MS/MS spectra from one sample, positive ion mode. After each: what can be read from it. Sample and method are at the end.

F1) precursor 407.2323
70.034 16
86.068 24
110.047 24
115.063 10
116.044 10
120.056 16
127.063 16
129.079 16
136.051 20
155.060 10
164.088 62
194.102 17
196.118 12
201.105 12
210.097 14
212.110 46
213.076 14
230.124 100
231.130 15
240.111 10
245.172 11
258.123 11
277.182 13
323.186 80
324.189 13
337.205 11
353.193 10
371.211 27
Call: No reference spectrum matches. Formula: undetermined. Neutral losses: 2 H2O to 371.211. Fragments with one fitting formula: 120.056 C6H6N3+. RT 123 s.

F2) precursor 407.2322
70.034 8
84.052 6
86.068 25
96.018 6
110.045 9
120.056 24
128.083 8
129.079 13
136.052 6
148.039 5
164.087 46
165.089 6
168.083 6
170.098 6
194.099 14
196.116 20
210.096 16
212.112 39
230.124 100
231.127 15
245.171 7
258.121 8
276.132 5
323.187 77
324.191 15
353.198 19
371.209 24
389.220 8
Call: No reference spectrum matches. Formula: undetermined. Neutral losses: 2 H2O to 371.209, 3 H2O to 353.198. RT 146 s.

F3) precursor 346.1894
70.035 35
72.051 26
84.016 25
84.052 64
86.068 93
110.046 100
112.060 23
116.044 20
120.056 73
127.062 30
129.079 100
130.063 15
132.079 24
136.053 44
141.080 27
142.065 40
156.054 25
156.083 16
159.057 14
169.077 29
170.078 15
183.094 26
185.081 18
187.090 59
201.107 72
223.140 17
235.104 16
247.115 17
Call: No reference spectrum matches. Formula: undetermined. Fragments with one fitting formula: 142.065 C10H8N+. RT 149 s.

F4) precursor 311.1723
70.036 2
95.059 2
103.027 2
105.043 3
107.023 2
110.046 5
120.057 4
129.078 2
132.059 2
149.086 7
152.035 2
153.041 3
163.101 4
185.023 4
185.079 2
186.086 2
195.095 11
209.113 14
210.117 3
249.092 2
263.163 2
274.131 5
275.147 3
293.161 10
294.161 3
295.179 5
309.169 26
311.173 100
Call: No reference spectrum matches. Formula: undetermined. Neutral losses: H2O to 293.161. RT 182 s.

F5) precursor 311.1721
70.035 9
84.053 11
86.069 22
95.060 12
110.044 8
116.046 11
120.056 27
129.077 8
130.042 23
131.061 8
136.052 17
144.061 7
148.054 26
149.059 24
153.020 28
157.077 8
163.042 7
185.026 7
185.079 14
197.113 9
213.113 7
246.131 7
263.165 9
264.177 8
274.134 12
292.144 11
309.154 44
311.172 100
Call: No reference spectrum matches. Formula: undetermined. Fragments with one fitting formula: 95.060 C5H7N2+. RT 185 s.

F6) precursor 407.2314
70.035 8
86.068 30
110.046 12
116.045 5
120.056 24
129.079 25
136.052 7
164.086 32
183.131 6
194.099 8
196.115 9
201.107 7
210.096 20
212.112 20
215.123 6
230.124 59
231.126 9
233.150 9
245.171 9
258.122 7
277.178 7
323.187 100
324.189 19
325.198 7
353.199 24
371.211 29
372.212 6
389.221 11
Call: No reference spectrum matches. Formula: undetermined. Neutral losses: H2O to 389.221, 2 H2O to 371.211, 3 H2O to 353.199. RT 148 s.

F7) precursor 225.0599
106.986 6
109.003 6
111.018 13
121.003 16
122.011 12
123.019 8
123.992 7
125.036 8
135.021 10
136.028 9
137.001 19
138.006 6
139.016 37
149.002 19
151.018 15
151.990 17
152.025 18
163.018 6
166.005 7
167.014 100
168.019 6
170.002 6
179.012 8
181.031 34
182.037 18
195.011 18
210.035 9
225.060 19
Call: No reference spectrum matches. Formula: undetermined. Fragments with one fitting formula: 111.018 C4H3N2O2+. RT 197 s.

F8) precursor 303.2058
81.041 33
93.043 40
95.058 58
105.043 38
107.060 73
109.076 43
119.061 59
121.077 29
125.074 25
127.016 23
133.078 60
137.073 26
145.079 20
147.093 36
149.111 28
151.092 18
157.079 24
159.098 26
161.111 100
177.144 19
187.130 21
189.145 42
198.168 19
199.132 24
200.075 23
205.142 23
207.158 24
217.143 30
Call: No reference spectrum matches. Formula: undetermined. Fragments with one fitting formula: 109.076 C6H9N2+, 107.060 C6H7N2+. RT 192 s.

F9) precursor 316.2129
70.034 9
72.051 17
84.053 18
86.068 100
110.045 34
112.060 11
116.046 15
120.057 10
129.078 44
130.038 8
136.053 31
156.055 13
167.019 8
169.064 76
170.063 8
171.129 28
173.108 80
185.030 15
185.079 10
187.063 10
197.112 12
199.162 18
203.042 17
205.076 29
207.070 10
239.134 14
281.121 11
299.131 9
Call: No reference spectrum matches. Formula: undetermined. Fragments with one fitting formula: 156.055 C9H6N3+. RT 129 s.

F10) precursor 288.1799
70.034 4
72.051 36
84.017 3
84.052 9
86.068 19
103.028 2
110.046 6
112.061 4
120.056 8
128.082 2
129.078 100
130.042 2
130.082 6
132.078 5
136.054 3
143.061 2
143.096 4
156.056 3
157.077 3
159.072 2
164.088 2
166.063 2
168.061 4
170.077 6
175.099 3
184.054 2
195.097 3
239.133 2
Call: Reads as magnesium adduct ion (MgC13H28O5+). Estimated probability 0.64. RT 143 s.

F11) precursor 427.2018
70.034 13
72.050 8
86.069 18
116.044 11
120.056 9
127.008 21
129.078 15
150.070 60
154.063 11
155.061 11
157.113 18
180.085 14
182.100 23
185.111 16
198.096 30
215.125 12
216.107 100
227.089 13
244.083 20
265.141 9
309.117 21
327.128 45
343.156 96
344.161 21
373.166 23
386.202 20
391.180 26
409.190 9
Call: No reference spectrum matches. Formula: undetermined. Neutral losses: 2 H2O to 391.180. RT 124 s.

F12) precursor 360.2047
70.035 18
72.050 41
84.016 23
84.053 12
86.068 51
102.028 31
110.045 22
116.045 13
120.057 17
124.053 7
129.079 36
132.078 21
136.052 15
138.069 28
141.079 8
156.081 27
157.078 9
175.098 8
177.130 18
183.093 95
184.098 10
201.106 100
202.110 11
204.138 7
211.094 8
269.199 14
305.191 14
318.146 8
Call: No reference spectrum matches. Formula: undetermined. Fragments with one fitting formula: 156.081 C11H10N+. RT 142 s.

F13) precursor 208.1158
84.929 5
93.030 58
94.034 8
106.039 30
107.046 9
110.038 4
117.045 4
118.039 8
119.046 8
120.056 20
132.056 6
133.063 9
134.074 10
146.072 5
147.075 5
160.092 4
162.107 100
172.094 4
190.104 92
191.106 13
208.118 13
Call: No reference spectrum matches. Formula: undetermined. Neutral losses: H2O to 190.104. RT 112 s.

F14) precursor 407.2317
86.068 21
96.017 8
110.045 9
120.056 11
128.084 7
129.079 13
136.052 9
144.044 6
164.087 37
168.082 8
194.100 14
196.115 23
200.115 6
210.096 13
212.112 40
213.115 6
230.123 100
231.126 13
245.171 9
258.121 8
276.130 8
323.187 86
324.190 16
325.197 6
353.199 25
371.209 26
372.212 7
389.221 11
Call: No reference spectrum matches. Formula: undetermined. Neutral losses: H2O to 389.221, 2 H2O to 371.209, 3 H2O to 353.199. RT 145 s.

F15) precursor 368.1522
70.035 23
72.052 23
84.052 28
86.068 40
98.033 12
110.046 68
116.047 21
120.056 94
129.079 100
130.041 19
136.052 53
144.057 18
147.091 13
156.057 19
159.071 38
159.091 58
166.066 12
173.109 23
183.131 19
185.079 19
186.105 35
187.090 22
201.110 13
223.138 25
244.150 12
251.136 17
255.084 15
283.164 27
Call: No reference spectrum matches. Formula: undetermined. Fragments with one fitting formula: 159.091 C10H11N2+, 147.091 C9H11N2+. RT 159 s.

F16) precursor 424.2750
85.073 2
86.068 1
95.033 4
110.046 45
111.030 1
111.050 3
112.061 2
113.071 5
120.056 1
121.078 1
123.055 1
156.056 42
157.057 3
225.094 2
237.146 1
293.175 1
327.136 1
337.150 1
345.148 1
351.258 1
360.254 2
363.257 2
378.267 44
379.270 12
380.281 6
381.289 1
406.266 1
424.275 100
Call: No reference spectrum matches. Tentative formulas, best first: C21H38N5O2S+ (score 0.12, explains 66%). Neutral losses: CH2O2 to 378.267. Fragments with one fitting formula: 113.071 C5H9N2O+. RT 203 s.

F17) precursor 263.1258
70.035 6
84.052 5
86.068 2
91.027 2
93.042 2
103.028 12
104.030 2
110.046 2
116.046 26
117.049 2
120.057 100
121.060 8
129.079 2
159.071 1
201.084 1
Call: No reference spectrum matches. Formula: undetermined. RT 150 s.

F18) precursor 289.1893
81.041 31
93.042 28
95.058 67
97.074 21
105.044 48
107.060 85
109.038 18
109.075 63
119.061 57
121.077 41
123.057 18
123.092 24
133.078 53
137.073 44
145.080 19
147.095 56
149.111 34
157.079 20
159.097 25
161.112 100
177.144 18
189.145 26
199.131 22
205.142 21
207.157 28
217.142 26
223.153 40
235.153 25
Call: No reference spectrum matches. Formula: undetermined. Fragments with one fitting formula: 123.092 C7H11N2+, 109.075 C6H9N2+, 107.060 C6H7N2+, 105.044 C6H5N2+. RT 205 s.

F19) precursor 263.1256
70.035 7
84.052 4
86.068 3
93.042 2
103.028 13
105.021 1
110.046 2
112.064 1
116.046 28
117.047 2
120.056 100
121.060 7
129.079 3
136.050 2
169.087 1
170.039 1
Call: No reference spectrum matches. Formula: undetermined. RT 151 s.

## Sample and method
Study organism: Several mushrooms species
Acquired on: impact HD
Sample metadata: material: mushroom fruiting body tissue; extract: methanol; setting: wild collected, mushroom festival, rural
Dataset: Mount Pisgah Mushrooms 2019 Samples
MassIVE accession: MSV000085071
